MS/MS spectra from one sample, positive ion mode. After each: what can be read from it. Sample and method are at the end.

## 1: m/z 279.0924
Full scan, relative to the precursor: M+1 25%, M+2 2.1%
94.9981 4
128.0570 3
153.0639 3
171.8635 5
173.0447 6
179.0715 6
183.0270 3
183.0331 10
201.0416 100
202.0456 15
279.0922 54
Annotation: The ion is C18H16OP+. A better scan would help confirm this. Some main peaks are unassigned, so the spectrum may be mixed. It comes off at 11.5 min. Energy setting: 15.

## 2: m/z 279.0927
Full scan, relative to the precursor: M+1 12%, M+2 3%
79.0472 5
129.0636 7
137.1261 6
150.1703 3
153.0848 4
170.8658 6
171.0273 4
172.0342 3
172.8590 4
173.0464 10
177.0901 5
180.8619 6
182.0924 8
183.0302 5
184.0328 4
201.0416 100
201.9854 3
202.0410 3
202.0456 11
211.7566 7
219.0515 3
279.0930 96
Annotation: The ion is C18H16OP+. Some main peaks are unassigned, so the spectrum may be mixed. It comes off at 11.5 min. Energy setting: 15.

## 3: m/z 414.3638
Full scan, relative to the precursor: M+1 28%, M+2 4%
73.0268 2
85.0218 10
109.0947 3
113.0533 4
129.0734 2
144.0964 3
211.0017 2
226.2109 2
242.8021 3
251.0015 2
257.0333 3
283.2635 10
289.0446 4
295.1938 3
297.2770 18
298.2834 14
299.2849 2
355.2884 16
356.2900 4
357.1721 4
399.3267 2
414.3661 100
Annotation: Neutral losses: C3H9N to 355.2884. It comes off at 11.5 min. Energy setting: 15.

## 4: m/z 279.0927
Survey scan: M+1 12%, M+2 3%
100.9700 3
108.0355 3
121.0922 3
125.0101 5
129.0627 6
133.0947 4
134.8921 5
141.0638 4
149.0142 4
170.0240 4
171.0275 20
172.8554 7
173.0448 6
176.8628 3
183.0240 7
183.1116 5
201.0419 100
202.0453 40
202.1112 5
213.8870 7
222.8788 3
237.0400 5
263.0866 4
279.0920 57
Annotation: [M+H]+ of C18H15OP; best candidate, uncertain: Triphenylphosphine oxide, O=P(c1ccccc1)(c1ccccc1)c1ccccc1. Some main peaks are unassigned, so the spectrum may be mixed. It comes off at 11.5 min. Energy setting: 15.

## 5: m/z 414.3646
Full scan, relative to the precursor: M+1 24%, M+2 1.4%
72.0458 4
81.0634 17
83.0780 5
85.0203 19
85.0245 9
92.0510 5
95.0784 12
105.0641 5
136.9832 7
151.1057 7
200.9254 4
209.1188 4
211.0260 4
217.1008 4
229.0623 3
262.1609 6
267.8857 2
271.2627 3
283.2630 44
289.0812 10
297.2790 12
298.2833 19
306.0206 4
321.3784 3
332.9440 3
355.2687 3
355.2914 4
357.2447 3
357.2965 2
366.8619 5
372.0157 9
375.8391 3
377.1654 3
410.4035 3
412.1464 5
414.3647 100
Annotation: No confident match or formula. It comes off at 11.5 min. Energy setting: 15.

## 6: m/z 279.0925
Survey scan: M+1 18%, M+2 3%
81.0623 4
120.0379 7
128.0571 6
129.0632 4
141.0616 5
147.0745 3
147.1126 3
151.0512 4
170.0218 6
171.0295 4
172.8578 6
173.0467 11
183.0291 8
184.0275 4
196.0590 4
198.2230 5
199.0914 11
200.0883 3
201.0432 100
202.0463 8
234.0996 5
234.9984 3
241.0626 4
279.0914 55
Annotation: [M+H]+ of C18H15OP; best candidate, uncertain: Triphenylphosphine oxide, O=P(c1ccccc1)(c1ccccc1)c1ccccc1. Likely class: Benzene and substituted derivatives. It comes off at 11.5 min. Energy setting: 15.
Possible structures for C18H15OP [M+H]+ (probability): 62% Triphenylphosphine oxide, O=P(c1ccccc1)(c1ccccc1)c1ccccc1; 38% something else
Peaks: 201.0432 C12H10OP+ loss of C6H6; 279.0914 C18H16OP+ (precursor)

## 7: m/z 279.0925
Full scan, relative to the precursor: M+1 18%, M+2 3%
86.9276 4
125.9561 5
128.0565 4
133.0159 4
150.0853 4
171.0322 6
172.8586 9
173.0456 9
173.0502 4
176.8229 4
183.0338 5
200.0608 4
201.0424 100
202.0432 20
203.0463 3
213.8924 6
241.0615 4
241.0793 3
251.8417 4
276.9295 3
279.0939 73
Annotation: Likely Triphenylphosphine oxide, O=P(c1ccccc1)(c1ccccc1)c1ccccc1 (C18H15OP, [M+H]+). Some main peaks are unassigned, so the spectrum may be mixed. It comes off at 11.6 min. Energy setting: 15.

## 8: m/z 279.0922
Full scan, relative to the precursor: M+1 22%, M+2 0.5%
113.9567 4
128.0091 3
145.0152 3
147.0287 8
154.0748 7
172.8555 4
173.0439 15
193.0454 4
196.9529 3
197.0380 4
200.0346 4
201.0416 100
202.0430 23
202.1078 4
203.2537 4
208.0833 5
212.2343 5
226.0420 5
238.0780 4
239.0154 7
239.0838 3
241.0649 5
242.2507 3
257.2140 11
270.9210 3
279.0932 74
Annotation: The ion is C18H16OP+. Some main peaks are unassigned, so the spectrum may be mixed. It comes off at 11.6 min. Energy setting: 15.

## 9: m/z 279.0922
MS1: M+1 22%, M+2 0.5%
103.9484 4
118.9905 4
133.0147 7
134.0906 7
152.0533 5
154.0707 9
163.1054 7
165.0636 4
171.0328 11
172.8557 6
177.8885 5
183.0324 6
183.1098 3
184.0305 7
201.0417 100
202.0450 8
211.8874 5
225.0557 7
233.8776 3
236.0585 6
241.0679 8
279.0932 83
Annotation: The ion is C18H16OP+. Some main peaks are unassigned, so the spectrum may be mixed. It comes off at 11.6 min. Energy setting: 15.

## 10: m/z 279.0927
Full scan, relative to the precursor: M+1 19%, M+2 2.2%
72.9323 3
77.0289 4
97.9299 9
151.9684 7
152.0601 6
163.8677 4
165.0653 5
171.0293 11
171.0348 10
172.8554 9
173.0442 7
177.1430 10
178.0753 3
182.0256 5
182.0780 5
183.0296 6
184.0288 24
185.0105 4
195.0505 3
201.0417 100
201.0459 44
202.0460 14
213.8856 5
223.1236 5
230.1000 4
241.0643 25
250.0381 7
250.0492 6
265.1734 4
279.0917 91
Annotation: Tentative composition C18H16OP+. Some main peaks are unassigned, so the spectrum may be mixed. It comes off at 11.6 min. Energy setting: 15.

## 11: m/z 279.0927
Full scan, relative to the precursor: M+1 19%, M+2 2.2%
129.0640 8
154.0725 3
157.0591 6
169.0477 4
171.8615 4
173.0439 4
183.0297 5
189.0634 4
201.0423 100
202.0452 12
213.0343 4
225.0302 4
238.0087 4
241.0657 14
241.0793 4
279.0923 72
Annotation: The ion is C18H16OP+. Some main peaks are unassigned, so the spectrum may be mixed. It comes off at 11.7 min. Energy setting: 15.

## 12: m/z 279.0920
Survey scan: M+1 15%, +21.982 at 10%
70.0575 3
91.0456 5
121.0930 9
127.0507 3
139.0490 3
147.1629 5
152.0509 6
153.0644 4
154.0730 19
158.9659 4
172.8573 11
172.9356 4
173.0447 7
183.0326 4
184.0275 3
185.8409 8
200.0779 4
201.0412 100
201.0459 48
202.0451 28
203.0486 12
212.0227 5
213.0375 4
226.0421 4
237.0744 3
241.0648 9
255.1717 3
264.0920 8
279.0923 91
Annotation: The ion is C18H16OP+. Some main peaks are unassigned, so the spectrum may be mixed. It comes off at 11.7 min. Energy setting: 15.

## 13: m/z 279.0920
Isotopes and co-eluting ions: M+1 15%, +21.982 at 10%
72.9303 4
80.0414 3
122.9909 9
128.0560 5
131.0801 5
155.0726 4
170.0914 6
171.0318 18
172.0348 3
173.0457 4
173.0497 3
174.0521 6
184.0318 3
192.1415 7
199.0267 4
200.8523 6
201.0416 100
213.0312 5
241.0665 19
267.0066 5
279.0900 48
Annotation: The ion is C18H16OP+. Some main peaks are unassigned, so the spectrum may be mixed. It comes off at 11.7 min. Energy setting: 15.

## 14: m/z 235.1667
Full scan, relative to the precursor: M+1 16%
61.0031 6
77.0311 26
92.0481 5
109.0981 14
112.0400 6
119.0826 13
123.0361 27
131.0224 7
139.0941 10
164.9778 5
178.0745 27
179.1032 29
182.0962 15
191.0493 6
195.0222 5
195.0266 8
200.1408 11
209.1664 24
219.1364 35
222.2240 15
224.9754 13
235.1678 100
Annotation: Neutral losses: C4H8 to 179.1032. It comes off at 11.7 min. Energy setting: 15.

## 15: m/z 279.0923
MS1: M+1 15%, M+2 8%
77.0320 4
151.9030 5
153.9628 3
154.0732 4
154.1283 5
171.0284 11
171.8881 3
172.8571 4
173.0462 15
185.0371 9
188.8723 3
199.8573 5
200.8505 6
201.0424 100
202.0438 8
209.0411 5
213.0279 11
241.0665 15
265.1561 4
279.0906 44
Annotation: The ion is C18H16OP+. Some main peaks are unassigned, so the spectrum may be mixed. It comes off at 11.7 min. Energy setting: 15.

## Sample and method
Instrument: Waters SYNAPT G2-S
